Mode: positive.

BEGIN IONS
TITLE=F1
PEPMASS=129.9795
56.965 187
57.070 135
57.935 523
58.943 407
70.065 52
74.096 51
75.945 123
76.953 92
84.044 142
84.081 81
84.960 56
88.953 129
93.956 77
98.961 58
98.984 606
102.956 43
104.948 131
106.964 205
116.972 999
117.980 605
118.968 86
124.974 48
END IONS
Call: Reads as inorganic or metal-containing ion. (p = 0.80). Retention time: 479 s. Energy setting: 60.

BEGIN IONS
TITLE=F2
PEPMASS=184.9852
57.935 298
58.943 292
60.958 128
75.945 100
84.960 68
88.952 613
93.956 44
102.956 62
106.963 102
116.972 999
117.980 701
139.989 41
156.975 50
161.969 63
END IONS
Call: Reads as inorganic or metal-containing ion. (p = 0.65). Retention time: 480 s. Energy setting: 60.

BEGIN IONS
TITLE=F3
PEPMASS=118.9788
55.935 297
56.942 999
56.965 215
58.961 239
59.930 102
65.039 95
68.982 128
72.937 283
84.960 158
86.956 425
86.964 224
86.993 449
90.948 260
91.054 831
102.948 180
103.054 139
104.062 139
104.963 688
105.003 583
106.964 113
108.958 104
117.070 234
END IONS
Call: Reads as inorganic or metal-containing ion. (p = 0.80). Retention time: 481 s. Energy setting: 60.

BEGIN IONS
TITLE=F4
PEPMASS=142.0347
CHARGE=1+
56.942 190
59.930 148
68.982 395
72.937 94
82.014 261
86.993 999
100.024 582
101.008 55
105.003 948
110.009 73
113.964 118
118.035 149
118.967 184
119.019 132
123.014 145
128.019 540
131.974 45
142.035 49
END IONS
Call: Losses from the precursor: C2H2O to 100.024, C2H4O2 to 82.014. No confident formula. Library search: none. Retention time: 481 s. Energy setting: 60.

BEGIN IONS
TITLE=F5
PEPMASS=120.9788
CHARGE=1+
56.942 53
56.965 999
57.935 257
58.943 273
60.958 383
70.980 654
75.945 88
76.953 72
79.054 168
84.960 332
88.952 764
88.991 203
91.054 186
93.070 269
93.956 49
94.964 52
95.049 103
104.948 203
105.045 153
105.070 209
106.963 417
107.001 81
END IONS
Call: Reads as inorganic or metal-containing ion. (p = 0.80) The spectrum may be mixed. Retention time: 481 s. Energy setting: 60.

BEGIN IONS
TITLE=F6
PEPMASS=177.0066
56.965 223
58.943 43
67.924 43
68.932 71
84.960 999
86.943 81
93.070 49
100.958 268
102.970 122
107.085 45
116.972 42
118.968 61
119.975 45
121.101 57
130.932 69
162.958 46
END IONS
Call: Reads as inorganic or metal-containing ion. (p = 0.80) The spectrum may be mixed. Retention time: 482 s. Energy setting: 60.

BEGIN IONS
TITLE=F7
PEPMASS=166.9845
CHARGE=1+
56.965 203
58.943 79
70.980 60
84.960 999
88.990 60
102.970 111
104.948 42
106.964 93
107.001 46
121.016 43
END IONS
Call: Reads as inorganic or metal-containing ion. (p = 0.80) The spectrum may be mixed. Retention time: 482 s. Energy setting: 60.

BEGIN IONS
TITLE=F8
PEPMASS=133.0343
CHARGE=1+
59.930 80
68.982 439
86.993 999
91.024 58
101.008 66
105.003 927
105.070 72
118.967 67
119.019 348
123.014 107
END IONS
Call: Likely magnesium adduct ion: MgC3H9O4+. (p = 0.97). Retention time: 482 s. Energy setting: 60.

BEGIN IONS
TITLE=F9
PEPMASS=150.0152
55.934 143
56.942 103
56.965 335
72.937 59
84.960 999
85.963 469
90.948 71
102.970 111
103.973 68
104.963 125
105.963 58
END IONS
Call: Reads as inorganic or metal-containing ion. (p = 0.80) The spectrum may be mixed. Retention time: 483 s. Energy setting: 60.

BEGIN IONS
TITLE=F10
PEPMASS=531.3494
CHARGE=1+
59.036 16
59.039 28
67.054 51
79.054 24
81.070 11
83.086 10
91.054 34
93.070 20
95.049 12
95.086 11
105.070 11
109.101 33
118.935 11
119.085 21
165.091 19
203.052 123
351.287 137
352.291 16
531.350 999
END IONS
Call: Losses from the precursor: C6H12O6 to 351.287. By mass alone: 165.091 C10H13O2+, 119.085 C9H11+, 109.101 C8H13+, 105.070 C8H9+, 95.086 C7H11+, 95.049 C6H7O+, 93.070 C7H9+, 91.054 C7H7+, 83.086 C6H11+, 81.070 C6H9+, 79.054 C6H7+, 67.054 C5H7+. Commonly read as 91.054 (benzyl or tropylium), though other structures fit. No confident formula. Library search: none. Retention time: 483 s. Energy setting: 60.

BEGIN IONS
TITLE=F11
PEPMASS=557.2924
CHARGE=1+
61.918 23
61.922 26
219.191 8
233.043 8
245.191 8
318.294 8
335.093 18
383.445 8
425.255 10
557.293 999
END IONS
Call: Ion formula probably C26H46NaO11+. Another ion of the same compound would help confirm this. Retention time: 483 s. Energy setting: 60.

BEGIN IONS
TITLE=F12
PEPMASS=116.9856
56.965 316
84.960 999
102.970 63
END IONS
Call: Reads as inorganic or metal-containing ion. (p = 0.80). Retention time: 483 s. Energy setting: 60.

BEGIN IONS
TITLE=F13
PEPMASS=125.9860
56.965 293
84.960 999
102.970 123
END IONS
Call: Likely calcium adduct ion: CaC3H4NO2+. (p = 0.65). Retention time: 483 s. Energy setting: 60.

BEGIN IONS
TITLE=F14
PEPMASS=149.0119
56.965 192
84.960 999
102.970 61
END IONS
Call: Likely calcium adduct ion: CaC3H9O4+. (p = 0.96). Retention time: 484 s. Energy setting: 60.

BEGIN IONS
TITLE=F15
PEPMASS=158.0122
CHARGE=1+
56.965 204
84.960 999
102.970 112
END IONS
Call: Reads as inorganic or metal-containing ion. (p = 0.80). Retention time: 484 s. Energy setting: 60.

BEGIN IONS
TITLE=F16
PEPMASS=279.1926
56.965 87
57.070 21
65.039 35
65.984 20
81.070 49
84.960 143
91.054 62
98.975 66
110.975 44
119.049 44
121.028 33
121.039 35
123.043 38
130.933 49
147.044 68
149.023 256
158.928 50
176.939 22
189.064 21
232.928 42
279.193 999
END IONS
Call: By mass alone: 81.070 C6H9+, 65.039 C5H5+, 57.070 C4H9+. No confident formula. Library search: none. Retention time: 485 s. Energy setting: 60.

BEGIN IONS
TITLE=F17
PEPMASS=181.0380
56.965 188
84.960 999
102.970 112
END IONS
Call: Reads as inorganic or metal-containing ion. (p = 0.80). Retention time: 486 s. Energy setting: 60.

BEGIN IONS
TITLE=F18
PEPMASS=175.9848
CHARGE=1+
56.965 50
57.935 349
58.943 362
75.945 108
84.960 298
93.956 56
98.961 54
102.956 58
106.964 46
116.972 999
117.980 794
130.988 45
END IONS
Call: Reads as inorganic or metal-containing ion. (p = 0.80). Retention time: 487 s. Energy setting: 60.

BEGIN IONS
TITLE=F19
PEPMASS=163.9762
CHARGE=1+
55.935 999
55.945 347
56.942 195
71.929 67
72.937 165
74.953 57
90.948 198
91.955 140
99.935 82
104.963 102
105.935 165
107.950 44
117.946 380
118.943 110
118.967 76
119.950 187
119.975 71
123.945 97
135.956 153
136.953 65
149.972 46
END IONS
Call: Reads as inorganic or metal-containing ion. (p = 0.80). Retention time: 487 s. Energy setting: 60.

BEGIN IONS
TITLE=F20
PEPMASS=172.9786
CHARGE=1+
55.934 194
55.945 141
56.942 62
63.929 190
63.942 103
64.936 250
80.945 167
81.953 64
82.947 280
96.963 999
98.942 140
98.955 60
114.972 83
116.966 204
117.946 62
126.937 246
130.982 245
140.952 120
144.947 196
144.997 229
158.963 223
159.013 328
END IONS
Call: Reads as inorganic or metal-containing ion. (p = 0.80). Retention time: 487 s. Energy setting: 60.

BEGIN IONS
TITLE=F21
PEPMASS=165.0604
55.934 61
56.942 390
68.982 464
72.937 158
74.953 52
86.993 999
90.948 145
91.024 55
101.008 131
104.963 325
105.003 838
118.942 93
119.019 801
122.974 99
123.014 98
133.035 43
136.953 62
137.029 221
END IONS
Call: Likely magnesium adduct ion: MgC4H13O5+. (p = 0.82) The spectrum may be mixed. Retention time: 488 s. Energy setting: 60.

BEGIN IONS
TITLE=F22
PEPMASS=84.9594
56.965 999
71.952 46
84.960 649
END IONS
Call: Reads as inorganic or metal-containing ion. (p = 0.80). Retention time: 488 s. Energy setting: 60.

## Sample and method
Organism or sample type: Quercus ilex
Instrument: Thermo Q Exactive Orbitrap
Material: leaf
Treatment: control (watered, not inoculated)
Method: positive mode
Time: day 12
Run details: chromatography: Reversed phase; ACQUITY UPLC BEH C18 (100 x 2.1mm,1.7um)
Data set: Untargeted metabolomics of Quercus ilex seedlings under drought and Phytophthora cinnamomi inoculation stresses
